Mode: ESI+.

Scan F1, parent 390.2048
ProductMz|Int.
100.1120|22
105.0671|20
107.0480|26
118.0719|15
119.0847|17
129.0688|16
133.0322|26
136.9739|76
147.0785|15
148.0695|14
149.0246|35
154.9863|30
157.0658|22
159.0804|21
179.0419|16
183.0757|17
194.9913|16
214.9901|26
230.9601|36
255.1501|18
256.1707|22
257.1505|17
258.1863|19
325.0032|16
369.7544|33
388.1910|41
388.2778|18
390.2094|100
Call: By mass alone: 100.1120 C6H14N+. Formula: undetermined. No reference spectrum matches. It comes off at 506 s.

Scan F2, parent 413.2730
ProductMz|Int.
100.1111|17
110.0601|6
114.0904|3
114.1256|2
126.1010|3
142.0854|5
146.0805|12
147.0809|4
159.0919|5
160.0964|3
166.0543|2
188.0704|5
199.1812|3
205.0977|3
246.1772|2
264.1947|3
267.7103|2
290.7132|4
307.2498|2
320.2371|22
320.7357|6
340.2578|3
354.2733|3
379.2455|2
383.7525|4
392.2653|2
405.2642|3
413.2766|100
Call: By mass alone: 114.1256 C7H16N+, 100.1111 C6H14N+. Formula: undetermined. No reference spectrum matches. It comes off at 389 s.

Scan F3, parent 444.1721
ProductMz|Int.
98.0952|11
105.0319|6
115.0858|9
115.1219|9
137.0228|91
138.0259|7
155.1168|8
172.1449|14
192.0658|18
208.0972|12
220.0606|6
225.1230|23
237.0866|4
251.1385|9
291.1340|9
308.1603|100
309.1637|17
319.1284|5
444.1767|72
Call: Fragments: 225.1230 C11H17N2O3+, 208.0972 C11H14NO3+, 192.0658 C10H10NO3+, 137.0228 C7H5O3+, 115.0858 C5H11N2O+, 98.0952 C6H12N+. [M+H]+ of C22H25N3O7, probably Photobactin, CC1OC(c2cccc(O)c2O)=NC1C(=O)NCCCCNC(=O)c1cccc(O)c1O. Class: Benzene and substituted derivatives. Confidence 0.75. It comes off at 423 s.
Ranked candidates for C22H25N3O7 [M+H]+: 75% Photobactin, CC1OC(c2cccc(O)c2O)=NC1C(=O)NCCCCNC(=O)c1cccc(O)c1O; 25% other

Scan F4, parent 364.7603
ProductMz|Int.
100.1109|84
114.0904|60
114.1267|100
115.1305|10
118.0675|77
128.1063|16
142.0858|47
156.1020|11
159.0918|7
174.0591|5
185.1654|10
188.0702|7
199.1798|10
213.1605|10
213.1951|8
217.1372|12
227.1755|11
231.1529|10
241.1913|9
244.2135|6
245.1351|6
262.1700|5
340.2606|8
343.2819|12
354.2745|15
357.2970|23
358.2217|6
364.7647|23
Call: By mass alone: 114.1267 C7H16N+, 100.1109 C6H14N+. Formula: undetermined. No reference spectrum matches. It comes off at 337 s.

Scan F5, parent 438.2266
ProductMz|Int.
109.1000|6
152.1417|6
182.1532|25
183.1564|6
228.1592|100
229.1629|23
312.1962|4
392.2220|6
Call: Candidate ion formulas, none certain: C23H36NO5S+ 0.41. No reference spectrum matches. It comes off at 492 s.

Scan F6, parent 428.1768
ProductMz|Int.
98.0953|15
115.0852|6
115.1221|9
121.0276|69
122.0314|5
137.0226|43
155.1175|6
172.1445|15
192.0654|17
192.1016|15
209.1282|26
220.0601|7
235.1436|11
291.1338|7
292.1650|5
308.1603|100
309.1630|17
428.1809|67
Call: Ion C22H26N3O6+, likely [M+H]+ of C22H25N3O6; structure open. Confidence 0.81. It comes off at 468 s.
Ranked candidates for C22H25N3O6 [M+H]+: 20% CC1OC(c2cccc(O)c2O)=NC1C(=O)NCCCCNC(=O)c1ccccc1O (in silico); 80% other

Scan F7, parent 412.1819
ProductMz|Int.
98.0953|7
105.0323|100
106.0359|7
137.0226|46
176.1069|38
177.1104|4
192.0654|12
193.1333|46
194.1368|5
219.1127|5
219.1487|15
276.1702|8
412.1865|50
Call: Main product ions: 193.1333 C11H17N2O+, 137.0226 C7H5O3+, 105.0323 C7H5O+. Ion C22H26N3O5+, likely [M+H]+ of C22H25N3O5; structure open. Confidence 0.83. It comes off at 428 s.
Ranked candidates for C22H25N3O5 [M+H]+: 22% CC1OC(c2cccc(O)c2O)=NC1C(=O)NCCCCNC(=O)c1ccccc1 (in silico); 78% other

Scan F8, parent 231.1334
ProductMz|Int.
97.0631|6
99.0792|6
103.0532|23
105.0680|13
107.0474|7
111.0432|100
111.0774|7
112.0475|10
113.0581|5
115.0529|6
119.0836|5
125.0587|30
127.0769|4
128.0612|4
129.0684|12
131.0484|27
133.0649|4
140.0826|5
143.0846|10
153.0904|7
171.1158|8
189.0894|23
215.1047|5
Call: Peaks explained: 131.0484 C9H7O+, 125.0587 C7H9O2+, 111.0432 C6H7O2+. Ion C15H19O2+, likely [M+H]+ of C15H18O2; structure open. Confidence 0.72. It comes off at 460 s.

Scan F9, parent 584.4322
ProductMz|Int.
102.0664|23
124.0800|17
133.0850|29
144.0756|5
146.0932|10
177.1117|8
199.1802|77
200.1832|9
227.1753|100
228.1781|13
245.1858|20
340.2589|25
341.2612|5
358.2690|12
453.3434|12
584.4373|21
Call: Fragment formulas: 340.2589 C18H34N3O3+, 227.1753 C12H23N2O2+, 199.1802 C11H23N2O+. Tentatively CC(C)CC(N)C(=O)NC(CC(C)C)C(=O)NC(CC(C)C)C(=O)NC(CC(C)C)C(=O)NC(CC(C)C)C(=O)O or a related isomer (C30H57N5O6, [M+H]+). Confidence 0.50. It comes off at 482 s.
Ranked candidates for C30H57N5O6 [M+H]+: 33% CC(C)CC(N)C(=O)NC(CC(C)C)C(=O)NC(CC(C)C)C(=O)NC(CC(C)C)C(=O)NC(CC(C)C)C(=O)O; 3% CCC(C)C(NC(=O)C(CC(C)C)NC(=O)C(NC(=O)C(CC(C)C)NC(=O)C(N)CC(C)C)C(C)CC)C(=O)O; 64% other

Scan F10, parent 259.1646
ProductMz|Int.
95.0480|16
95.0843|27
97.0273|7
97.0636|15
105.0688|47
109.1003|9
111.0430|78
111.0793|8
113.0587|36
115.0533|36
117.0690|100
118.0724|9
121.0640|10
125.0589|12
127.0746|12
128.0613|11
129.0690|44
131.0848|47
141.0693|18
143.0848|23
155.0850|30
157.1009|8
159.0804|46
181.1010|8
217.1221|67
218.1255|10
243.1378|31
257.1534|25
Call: Best ion formula, uncertain: C17H23O2+. This spectrum alone may not be enough to confirm it. Confidence 0.64. It comes off at 508 s.

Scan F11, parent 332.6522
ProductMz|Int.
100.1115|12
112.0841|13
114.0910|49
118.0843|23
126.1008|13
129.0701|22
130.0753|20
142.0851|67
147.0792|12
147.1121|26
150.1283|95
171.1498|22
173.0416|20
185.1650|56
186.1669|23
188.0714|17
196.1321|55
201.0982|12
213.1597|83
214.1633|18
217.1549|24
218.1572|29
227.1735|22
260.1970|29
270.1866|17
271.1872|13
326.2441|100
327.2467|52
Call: By mass alone: 118.0843 C5H12NO2+, 100.1115 C6H14N+. Formula: undetermined. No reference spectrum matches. It comes off at 376 s.

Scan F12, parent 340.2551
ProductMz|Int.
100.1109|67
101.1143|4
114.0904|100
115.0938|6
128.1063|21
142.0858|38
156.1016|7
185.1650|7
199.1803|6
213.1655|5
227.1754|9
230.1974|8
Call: By mass alone: 100.1109 C6H14N+. Candidate ion formulas, none certain: C18H34N3O3+ 0.08. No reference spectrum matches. It comes off at 311 s.

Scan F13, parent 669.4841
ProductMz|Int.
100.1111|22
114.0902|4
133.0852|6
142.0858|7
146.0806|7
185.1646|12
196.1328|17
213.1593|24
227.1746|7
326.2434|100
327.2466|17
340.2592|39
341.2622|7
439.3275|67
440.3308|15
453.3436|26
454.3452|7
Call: Fragments: 453.3436 C24H45N4O4+, 439.3275 C23H43N4O4+, 213.1593 C11H21N2O2+, 196.1328 C11H18NO2+, 185.1646 C10H21N2O+, 100.1111 C6H14N+. Ion C34H65N6O7+, likely [M+H]+ of C34H64N6O7; structure open. Confidence 0.87. It comes off at 390 s.

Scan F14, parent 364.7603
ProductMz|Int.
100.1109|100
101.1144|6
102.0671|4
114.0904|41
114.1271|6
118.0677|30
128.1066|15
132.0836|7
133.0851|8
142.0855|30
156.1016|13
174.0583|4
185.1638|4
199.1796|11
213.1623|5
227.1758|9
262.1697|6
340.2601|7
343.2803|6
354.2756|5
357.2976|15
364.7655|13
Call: By mass alone: 114.1271 C7H16N+, 100.1109 C6H14N+. Formula: undetermined. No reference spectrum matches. It comes off at 327 s.

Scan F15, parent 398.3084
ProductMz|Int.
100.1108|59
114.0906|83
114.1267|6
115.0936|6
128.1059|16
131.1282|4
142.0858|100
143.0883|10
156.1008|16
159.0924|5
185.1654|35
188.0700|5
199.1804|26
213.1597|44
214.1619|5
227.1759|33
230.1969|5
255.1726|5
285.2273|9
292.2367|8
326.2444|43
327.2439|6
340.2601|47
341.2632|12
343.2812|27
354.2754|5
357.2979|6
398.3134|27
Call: By mass alone: 114.1267 C7H16N+, 100.1108 C6H14N+. Formula: undetermined. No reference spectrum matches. It comes off at 357 s.

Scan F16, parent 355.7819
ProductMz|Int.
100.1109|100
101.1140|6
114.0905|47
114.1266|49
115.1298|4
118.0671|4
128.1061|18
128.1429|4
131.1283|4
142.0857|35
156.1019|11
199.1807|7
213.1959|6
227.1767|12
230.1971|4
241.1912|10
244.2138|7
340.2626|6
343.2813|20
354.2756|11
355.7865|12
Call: By mass alone: 114.1266 C7H16N+, 100.1109 C6H14N+. Formula: undetermined. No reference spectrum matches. It comes off at 343 s.

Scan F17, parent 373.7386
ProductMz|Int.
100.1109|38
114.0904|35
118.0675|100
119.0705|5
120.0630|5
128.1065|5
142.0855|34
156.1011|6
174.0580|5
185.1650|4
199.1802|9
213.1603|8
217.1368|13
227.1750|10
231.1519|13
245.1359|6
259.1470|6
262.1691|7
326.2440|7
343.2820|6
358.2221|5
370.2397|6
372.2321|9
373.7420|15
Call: By mass alone: 120.0630 C4H10NO3+, 100.1109 C6H14N+. Formula: undetermined. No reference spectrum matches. It comes off at 321 s.

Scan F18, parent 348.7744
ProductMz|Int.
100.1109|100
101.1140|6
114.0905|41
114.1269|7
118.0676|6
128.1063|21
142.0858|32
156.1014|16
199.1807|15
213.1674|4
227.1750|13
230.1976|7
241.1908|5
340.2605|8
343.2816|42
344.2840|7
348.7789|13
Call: By mass alone: 114.1269 C7H16N+, 100.1109 C6H14N+. Formula: undetermined. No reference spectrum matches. It comes off at 320 s.

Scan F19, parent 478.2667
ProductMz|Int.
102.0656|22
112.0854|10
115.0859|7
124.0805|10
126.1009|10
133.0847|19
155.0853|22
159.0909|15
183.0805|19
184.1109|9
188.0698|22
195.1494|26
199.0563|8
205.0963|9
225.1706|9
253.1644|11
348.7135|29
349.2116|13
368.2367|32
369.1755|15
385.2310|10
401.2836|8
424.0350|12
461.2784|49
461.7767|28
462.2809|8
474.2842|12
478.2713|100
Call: By mass alone: 115.0859 C5H11N2O+. Formula: undetermined. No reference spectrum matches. It comes off at 465 s.

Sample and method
Species: Photorhabdus or Xenorhabdus
Acquired on: impact
Preparation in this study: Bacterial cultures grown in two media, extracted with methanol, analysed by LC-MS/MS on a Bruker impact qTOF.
Sample: extract: methanol; material: bacterial culture extract; method: Bruker impact qTOF LC-MS/MS
Title: PhotoXeno Thai screen
